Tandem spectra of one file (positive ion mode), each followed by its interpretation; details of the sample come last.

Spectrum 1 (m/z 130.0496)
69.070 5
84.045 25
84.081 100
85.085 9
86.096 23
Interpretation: Ion formula C5H8NO3+; adduct and structure open. Much of the strong signal is not assigned to this ion. Retention 0.3 min.

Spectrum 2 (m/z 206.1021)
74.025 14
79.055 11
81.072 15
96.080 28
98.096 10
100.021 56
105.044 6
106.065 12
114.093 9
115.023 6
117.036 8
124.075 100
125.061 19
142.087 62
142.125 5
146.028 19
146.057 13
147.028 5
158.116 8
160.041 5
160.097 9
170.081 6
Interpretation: Ion formula probably C8H16NO5+. Another ion of the same compound would help confirm this. (p = 0.64). Retention 0.4 min.
Peaks:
- 170.081: C8H12NO3+
- 160.097: C7H14NO3+
- 142.087: C7H12NO2+
- 124.075: C7H10NO+
- 106.065: C7H8N+
- 98.096: C6H12N+
- 96.080: C6H10N+
- 79.055: C6H7+
- 74.025: C2H4NO2+

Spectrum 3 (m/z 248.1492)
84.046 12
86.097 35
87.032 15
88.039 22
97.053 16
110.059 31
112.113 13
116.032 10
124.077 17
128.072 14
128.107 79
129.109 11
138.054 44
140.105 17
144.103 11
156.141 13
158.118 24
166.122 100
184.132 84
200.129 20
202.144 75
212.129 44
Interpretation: Likely formula C11H21NO5 ([M+H]+, ion C11H22NO5+). Class: Carboxylic acids and derivatives. (p = 0.76). Retention 0.5 min.
Peaks:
- 202.144: C10H20NO3+
- 184.132: C10H18NO2+
- 166.122: C10H16NO+
- 158.118: C8H16NO2+
- 128.107: C7H14NO+
- 112.113: C7H14N+
- 110.059: C6H8NO+
- 88.039: C3H6NO2+
- 86.097: C5H12N+

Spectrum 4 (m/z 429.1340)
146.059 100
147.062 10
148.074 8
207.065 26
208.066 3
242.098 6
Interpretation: Not annotated. Retention 0.7 min.

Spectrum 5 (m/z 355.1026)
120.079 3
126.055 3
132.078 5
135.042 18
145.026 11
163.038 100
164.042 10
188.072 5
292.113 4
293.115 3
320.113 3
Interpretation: [M+H]+ of C16H18O9; probably Chlorogenic Acid, O=C(C=Cc1ccc(O)c(O)c1)OC1CC(O)(C(=O)O)CC(O)C1O or a near isomer. Another ion of the same compound would help confirm this. (p = 0.83). Retention 1.0 min.
Peaks:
- 163.038: C9H7O3+

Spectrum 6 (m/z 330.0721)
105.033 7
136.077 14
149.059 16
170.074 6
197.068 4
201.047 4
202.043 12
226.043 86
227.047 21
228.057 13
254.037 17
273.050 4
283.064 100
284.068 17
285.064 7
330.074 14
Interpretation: Ion formula probably C15H13N4O3S+. The selected precursor is its M+1 isotope peak. (p = 0.60). Retention 3.1 min.

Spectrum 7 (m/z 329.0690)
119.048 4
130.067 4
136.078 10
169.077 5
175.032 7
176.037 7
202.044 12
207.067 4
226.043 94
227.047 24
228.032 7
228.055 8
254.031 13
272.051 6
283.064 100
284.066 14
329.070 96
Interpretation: Tentatively Cabbage identification factor 2, O=C(O)CNC(=O)C1CSc2ncc3c4ccccc4nc-3n21 (C15H12N4O3S, [M+H]+). Class: Carboxylic acids and derivatives. (p = 0.63). Retention 3.1 min.
Possible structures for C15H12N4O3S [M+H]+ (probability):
- Cabbage identification factor 2, O=C(O)CNC(=O)C1CSc2ncc3c4ccccc4nc-3n21: 63%
- not listed: 37%
Peaks:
- 329.070: precursor
- 283.064: C14H11N4OS+
- 226.043: C12H8N3S+
- 202.044: C10H8N3S+
- 175.032: C9H7N2S+
- 119.048: C8H7O+

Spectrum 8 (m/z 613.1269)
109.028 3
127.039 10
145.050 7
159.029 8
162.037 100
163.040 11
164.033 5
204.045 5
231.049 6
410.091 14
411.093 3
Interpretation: By mass alone: 159.029 C6H7O5+, 127.039 C6H7O3+. Retention 3.4 min.

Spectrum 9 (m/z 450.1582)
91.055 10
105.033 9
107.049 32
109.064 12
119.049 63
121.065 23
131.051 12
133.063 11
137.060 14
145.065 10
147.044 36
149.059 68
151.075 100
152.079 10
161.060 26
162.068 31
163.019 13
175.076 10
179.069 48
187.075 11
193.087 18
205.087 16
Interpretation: By mass alone: 121.065 C8H9O+, 107.049 C7H7O+. Retention 3.5 min.

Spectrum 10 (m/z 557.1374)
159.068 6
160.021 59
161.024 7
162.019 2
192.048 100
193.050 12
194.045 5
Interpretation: Tentative formulas, best first: C24H26N2NaO12+ 0.54. If right, neutral C24H26N2O12, [M+Na]+. If C24H26N2NaO12+: main product ions: 194.045 C9H8NO4+, 192.048 C4H11NNaO6+, 160.021 C3H7NNaO5+. Retention 3.6 min.

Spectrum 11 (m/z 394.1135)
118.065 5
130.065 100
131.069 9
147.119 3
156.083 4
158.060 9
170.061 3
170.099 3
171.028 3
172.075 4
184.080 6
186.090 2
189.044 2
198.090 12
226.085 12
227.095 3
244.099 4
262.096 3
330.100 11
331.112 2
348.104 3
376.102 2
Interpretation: Ion formula probably C18H20NO9+. Another ion of the same compound would help confirm this. (p = 0.57). Retention 3.6 min.
Peaks:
- 226.085: C14H12NO2+
- 198.090: C13H12NO+
- 172.075: C11H10NO+
- 158.060: C10H8NO+
- 130.065: C9H8N+
- 118.065: C8H8N+

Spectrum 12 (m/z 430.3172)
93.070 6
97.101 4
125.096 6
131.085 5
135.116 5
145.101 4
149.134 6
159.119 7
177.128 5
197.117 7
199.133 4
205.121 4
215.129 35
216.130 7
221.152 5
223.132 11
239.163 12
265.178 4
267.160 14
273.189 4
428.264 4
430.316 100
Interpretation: By mass alone: 145.101 C11H13+, 135.116 C10H15+, 131.085 C10H11+, 97.101 C7H13+, 93.070 C7H9+. Retention 3.7 min.

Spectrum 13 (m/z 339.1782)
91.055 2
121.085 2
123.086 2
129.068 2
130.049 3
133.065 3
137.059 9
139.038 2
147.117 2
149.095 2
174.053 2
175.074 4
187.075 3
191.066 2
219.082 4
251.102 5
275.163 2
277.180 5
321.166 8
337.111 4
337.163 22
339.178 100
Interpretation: Ion formula probably C16H28NaO6+. This scan alone may not settle the call. Retention 3.8 min.

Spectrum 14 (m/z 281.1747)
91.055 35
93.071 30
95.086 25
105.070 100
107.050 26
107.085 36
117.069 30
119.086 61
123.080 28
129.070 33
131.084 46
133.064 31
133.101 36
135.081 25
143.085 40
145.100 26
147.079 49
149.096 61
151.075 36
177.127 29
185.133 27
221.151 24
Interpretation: [M+H]+ of C16H24O4; probably CC1CCCC=CC2CC(O)CC2C(O)C=CC(=O)O1 or a near isomer. (p = 0.73). Retention 3.8 min.
Possible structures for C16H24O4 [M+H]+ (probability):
- CC1CCCC=CC2CC(O)CC2C(O)C=CC(=O)O1: 50%
- not listed: 50%
Peaks:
- 185.133: C14H17+
- 177.127: C12H17O+
- 151.075: C9H11O2+
- 149.096: C10H13O+
- 145.100: C11H13+
- 143.085: C11H11+
- 135.081: C9H11O+
- 133.101: C10H13+
- 129.070: C10H9+
- 123.080: C8H11O+
- 119.086: C9H11+
- 117.069: C9H9+
- 107.085: C8H11+
- 105.070: C8H9+
- 95.086: C7H11+
- 93.071: C7H9+
- 91.055: C7H7+

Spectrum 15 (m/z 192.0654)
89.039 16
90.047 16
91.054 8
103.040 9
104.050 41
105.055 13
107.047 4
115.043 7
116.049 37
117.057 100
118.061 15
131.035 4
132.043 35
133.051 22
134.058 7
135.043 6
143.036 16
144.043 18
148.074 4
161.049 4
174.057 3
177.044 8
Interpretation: Tentatively 1-Methoxyindole-3-carboxylic acid, COn1cc(C(=O)O)c2ccccc21 (C10H9NO3, [M+H]+). Class: Indoles and derivatives. (p = 0.64). Retention 4.0 min.
Possible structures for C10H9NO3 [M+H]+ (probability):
- 1-Methoxyindole-3-carboxylic acid, COn1cc(C(=O)O)c2ccccc21: 64%
- not listed: 36%
Peaks:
- 143.036: C9H5NO+•
- 135.043: C8H7O2+
- 133.051: C8H7NO+•
- 132.043: C8H6NO+
- 117.057: C8H7N+•
- 116.049: C8H6N+
- 104.050: C7H6N+
- 91.054: C7H7+
- 90.047: C7H6+•
- 89.039: C7H5+

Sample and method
Source given for the study: food metagenome
MS platform: maXis
Material: food
Method: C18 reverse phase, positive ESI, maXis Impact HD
Extract: ethanol-water
Dataset: GFOP - Food - Plate1-26;28
Tags: Food, Global FoodOmics, GFOP, Beverage
